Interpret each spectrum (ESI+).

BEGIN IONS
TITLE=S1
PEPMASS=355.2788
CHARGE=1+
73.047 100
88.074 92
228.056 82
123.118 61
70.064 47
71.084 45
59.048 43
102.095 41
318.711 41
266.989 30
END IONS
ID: Reads as siloxane background ion. This scan alone may not settle the call. Eluted at 2.8 min.

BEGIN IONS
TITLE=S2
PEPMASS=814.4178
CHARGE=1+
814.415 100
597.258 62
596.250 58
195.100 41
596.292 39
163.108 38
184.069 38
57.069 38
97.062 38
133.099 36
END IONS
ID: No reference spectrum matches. No confident formula. Fragments with one fitting formula: 57.069 C4H9+. Eluted at 2.8 min.

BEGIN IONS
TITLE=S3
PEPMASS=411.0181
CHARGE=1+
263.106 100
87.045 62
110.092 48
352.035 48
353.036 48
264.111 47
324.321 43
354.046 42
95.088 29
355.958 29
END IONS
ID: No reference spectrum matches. No confident formula. Fragments with one fitting formula: 87.045 C4H7O2+. Eluted at 2.8 min.

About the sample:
Source: Antarctic bacteria
Acquired on: Agilent QTOF
Study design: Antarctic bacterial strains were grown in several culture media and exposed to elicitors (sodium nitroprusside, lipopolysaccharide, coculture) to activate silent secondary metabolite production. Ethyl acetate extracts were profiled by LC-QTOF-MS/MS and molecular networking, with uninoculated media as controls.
Medium: SCA
Treatment: untreated control
Title: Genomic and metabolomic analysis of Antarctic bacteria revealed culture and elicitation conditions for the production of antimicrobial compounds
